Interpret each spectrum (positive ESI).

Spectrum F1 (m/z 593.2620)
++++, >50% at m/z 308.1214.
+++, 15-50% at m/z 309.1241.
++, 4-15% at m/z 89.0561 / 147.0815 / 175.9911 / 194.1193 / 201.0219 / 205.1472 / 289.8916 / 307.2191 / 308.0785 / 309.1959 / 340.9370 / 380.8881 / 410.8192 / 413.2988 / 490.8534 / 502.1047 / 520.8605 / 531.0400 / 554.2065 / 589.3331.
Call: The ion is C34H38N2NaO6+. A better scan would help confirm this. Estimated probability 0.93. RT 3.9 min.
Ranked candidates for C17H19NO3 [2M+Na]+: Piperine, O=C(C=CC=Cc1ccc2c(c1)OCO2)N1CCCCC1 (0.30) | none of these (0.70)
Peak formulas, by exact mass: 309.1959 C20H25N2O+

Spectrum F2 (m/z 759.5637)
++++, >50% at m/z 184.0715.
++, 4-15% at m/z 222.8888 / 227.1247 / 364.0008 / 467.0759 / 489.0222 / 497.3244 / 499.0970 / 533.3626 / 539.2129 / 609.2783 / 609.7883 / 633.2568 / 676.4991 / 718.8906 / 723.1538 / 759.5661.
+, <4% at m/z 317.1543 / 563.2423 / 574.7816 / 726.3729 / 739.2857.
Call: Best ion formula, uncertain: C41H80N2O8P+. RT 5.0 min.
Peak formulas, by exact mass: 759.5661 C41H80N2O8P+ precursor | 676.4991 C40H71NO5P+ (CH9NO3 lost) | 533.3626 C27H54N2O6P+ | 497.3244 C24H50O8P+ | 184.0715 C5H15NO4P+

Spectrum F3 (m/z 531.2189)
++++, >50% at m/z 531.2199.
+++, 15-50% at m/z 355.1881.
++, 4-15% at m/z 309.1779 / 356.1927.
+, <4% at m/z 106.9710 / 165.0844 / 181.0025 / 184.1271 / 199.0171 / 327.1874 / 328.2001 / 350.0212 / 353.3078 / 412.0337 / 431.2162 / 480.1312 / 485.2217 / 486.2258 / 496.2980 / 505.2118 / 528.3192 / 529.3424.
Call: Best ion formula, uncertain: C26H36NaO10+. Estimated probability 0.57. RT 3.8 min.
Peak formulas, by exact mass: 531.2199 C26H36NaO10+ precursor | 327.1874 C19H28NaO3+ | 309.1779 C19H26NaO2+

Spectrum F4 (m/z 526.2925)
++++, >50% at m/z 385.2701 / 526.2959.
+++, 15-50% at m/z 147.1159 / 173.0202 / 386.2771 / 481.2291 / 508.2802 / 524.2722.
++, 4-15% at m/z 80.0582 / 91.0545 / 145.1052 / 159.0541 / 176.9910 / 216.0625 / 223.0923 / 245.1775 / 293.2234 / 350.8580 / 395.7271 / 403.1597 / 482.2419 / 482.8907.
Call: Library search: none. Tentative formulas, best first: C25H46NNaO7P+ (81% of fragment height). Precursor loses H2O to 508.2802, C2H7N to 481.2291, C2H8NO4P to 385.2701. RT 4.2 min.

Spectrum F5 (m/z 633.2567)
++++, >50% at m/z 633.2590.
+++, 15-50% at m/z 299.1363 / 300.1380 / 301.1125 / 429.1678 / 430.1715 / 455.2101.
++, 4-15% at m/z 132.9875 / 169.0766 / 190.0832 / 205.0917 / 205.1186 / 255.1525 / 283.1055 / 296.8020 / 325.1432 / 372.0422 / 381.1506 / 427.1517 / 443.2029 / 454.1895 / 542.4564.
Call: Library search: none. Tentative formulas, best first: C38H37N2O7+ (91% of fragment height). Precursor loses C8H13NO5 to 430.1715. RT 3.7 min.

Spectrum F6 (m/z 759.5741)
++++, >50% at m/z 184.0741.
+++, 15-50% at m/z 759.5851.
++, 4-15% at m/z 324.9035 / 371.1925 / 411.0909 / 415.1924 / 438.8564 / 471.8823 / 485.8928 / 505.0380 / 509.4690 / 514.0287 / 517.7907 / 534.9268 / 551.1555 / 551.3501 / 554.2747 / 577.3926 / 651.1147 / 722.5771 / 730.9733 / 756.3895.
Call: Tentatively the lipid PC 34:2 (C42H80NO8P, [M+H]+). What was isolated is the M+1 isotope of that ion. Estimated probability 0.64. RT 4.7 min.

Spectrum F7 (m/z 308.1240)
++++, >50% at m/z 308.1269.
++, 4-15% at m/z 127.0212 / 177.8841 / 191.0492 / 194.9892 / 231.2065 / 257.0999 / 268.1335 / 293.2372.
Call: The ion is C17H19NNaO3+. This ion alone may not settle the call. RT 3.9 min.

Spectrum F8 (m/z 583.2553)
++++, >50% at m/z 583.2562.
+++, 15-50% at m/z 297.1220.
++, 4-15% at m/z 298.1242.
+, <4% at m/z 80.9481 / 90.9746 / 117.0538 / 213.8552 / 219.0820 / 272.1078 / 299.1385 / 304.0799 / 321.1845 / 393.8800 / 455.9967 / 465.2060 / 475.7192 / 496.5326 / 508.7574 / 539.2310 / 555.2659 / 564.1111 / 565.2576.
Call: Best ion formula, uncertain: C33H35N4O6+. Estimated probability 0.70. RT 3.7 min.
Peak formulas, by exact mass: 583.2562 C33H35N4O6+ precursor | 539.2310 C31H31N4O5+ (C2H4O lost) | 321.1845 C22H25O2+ | 304.0799 C15H14NO6+ | 297.1220 C17H17N2O3+ | 272.1078 C19H14NO+ | 117.0538 C5H9O3+

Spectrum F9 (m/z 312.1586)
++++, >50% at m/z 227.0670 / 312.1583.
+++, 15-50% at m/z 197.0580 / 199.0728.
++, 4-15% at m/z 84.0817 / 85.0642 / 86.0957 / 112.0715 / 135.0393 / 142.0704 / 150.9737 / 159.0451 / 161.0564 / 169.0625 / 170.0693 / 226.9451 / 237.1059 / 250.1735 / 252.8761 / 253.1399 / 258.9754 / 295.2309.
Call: [M+H]+ of C19H21NO3; best candidate, uncertain: Piperettine, O=C(C=CC=CC=Cc1ccc2c(c1)OCO2)N1CCCCC1. Estimated probability 0.59. RT 4.2 min.
Ranked candidates for C19H21NO3 [M+H]+: Piperettine, O=C(C=CC=CC=Cc1ccc2c(c1)OCO2)N1CCCCC1 (0.59) | none of these (0.41)
Peak formulas, by exact mass: 312.1583 C19H22NO3+ precursor | 227.0670 C14H11O3+ (C5H11N lost) | 199.0728 C13H11O2+ (C6H11NO lost) | 197.0580 C13H9O2+ (C6H13NO lost) | 169.0625 C12H9O+ (C7H13NO2 lost) | 86.0957 C5H12N+ | 85.0642 C5H9O+ | 84.0817 C5H10N+

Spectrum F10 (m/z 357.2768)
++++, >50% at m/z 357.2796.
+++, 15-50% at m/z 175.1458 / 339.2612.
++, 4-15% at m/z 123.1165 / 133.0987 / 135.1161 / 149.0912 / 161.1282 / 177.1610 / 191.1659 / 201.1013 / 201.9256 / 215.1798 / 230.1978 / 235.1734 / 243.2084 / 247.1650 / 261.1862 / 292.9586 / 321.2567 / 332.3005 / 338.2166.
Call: Best ion formula, uncertain: C24H37O2+. RT 4.1 min.

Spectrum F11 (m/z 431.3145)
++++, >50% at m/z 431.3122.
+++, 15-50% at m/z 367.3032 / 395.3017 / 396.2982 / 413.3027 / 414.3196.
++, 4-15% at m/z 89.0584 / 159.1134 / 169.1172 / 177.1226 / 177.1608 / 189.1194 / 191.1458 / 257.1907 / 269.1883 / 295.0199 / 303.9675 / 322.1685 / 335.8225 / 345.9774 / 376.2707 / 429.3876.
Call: Best ion formula, uncertain: C27H43O4+. RT 4.4 min.

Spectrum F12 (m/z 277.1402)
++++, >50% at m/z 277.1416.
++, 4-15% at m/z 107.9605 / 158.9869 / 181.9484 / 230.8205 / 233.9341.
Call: Best ion formula, uncertain: C16H21O4+. A better scan would help confirm this. RT 3.6 min.

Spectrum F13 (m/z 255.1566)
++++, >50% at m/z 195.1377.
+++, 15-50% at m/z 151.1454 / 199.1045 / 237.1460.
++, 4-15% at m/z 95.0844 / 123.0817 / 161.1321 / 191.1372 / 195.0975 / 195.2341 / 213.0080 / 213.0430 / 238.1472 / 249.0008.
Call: Best ion formula, uncertain: C12H24NaO4+. Estimated probability 0.75. RT 3.6 min.
Peak formulas, by exact mass: 237.1460 C12H22NaO3+ (H2O lost) | 195.1377 C12H19O2+ (H5NaO2 lost) | 195.0975 C9H16NaO3+ (C3H8O lost) | 161.1321 C12H17+ (H7NaO4 lost) | 95.0844 C7H11+ (C5H13NaO4 lost)

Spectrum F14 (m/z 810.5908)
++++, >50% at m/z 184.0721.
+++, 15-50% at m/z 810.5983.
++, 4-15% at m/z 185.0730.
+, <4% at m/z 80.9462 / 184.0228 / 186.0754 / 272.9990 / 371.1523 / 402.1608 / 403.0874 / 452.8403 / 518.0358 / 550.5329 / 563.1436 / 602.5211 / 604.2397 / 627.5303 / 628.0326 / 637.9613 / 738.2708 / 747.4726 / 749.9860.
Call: Likely formula C46H84NO8P ([M+H]+, ion C46H85NO8P+). Class: Glycerophospholipids. A better scan would help confirm this. Estimated probability 0.82. RT 5.1 min.
Peak formulas, by exact mass: 810.5983 C46H85NO8P+ precursor | 184.0721 C5H15NO4P+

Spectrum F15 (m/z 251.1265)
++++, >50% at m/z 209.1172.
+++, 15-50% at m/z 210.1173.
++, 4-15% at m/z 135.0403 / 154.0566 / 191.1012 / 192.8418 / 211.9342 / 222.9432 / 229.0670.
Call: The ion is C14H19O4+. A better scan would help confirm this. Estimated probability 0.97. RT 3.8 min.
Ranked candidates for C14H20O5 [M+H-H2O]+: CCCCCc1oc(CCC(=O)O)c(C(=O)O)c1C (0.23) | none of these (0.77)
Peak formulas, by exact mass: 209.1172 C12H17O3+ (C2H2O lost)

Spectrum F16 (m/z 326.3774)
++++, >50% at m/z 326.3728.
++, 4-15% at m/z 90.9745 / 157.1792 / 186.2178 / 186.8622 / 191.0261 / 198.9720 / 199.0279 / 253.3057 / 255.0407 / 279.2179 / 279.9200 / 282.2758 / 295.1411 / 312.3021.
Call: Best ion formula, uncertain: C22H48N+. A better scan would help confirm this. RT 4.9 min.

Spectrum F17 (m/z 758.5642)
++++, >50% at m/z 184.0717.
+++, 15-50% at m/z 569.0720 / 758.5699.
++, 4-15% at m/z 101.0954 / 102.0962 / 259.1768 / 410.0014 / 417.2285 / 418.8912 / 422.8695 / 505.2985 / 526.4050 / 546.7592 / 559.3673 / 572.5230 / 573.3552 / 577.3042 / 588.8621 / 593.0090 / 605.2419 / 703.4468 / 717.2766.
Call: Likely formula C42H80NO8P ([M+H]+, ion C42H81NO8P+). Estimated probability 0.88. RT 5.1 min.
Peak formulas, by exact mass: 758.5699 C42H81NO8P+ precursor | 573.3552 C30H54O8P+ (C12H27N lost) | 559.3673 C30H56O7P+ (C12H25NO lost) | 184.0717 C5H15NO4P+ | 101.0954 C6H13O+

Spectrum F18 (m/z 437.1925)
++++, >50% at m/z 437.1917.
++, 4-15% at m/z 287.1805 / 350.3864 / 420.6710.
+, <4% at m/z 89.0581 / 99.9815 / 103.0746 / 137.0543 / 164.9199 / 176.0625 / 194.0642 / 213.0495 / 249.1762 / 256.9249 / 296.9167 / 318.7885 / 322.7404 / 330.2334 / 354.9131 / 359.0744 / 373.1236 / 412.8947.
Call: Best ion formula, uncertain: C24H30NaO6+. This ion alone may not settle the call. RT 4.0 min.

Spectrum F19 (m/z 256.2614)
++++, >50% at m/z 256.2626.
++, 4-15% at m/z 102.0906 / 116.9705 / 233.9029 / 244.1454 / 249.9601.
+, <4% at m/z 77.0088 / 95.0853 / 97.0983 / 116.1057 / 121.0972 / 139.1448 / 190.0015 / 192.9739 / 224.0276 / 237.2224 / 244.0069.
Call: Best ion formula, uncertain: C16H34NO+. A better scan would help confirm this. RT 5.1 min.

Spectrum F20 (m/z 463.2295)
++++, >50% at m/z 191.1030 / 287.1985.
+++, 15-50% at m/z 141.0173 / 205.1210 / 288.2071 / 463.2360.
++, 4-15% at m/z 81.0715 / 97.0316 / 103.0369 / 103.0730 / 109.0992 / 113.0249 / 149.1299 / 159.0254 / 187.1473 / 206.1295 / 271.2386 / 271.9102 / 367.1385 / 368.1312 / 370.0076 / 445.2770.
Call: The ion is C25H35O8+. A better scan would help confirm this. Estimated probability 0.94. RT 3.8 min.
Peak formulas, by exact mass: 367.1385 C18H23O8+ (C7H12 lost) | 287.1985 C19H27O2+ (C6H8O6 lost) | 271.2386 C20H31+ (C5H4O8 lost) | 205.1210 C13H17O2+ | 187.1473 C14H19+ | 149.1299 C11H17+ | 141.0173 C6H5O4+ | 109.0992 C8H13+ | 103.0730 C5H11O2+ | 103.0369 C4H7O3+

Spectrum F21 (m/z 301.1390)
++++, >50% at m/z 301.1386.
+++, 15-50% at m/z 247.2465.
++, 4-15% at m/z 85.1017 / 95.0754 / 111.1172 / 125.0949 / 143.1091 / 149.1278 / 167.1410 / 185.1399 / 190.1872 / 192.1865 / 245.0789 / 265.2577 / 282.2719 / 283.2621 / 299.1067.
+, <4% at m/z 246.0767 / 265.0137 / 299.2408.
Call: Best ion formula, uncertain: C16H22NaO4+. A better scan would help confirm this. RT 4.7 min.

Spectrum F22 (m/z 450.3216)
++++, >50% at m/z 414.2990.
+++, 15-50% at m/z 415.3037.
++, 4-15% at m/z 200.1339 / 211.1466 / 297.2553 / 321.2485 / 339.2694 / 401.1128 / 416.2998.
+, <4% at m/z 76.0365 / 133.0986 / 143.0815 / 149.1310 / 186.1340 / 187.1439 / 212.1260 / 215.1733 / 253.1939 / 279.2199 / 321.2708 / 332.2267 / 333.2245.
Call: Likely formula C26H43NO5 ([M+H]+, ion C26H44NO5+). Estimated probability 0.95. RT 3.7 min.
Ranked candidates for C26H43NO5 [M+H]+: glycodeoxycholic acid, CC(CCC(=O)NCC(=O)O)C1CCC2C3CCC4CC(O)CCC4(C)C3CC(O)C12C (0.30) | Glycohyodeoxycholic acid, CC(CCC(=O)NCC(=O)O)C1CCC2C3CC(O)C4CC(O)CCC4(C)C3CCC12C (0.04) | none of these (0.66)
Peak formulas, by exact mass: 414.2990 C26H40NO3+ (2 H2O lost) | 339.2694 C24H35O+ (C2H9NO4 lost) | 297.2553 C22H33+ (C4H11NO5 lost) | 211.1466 C16H19+

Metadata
Source: Homo sapiens
MS platform: maXis
Project: DrugMetabolism
Keywords: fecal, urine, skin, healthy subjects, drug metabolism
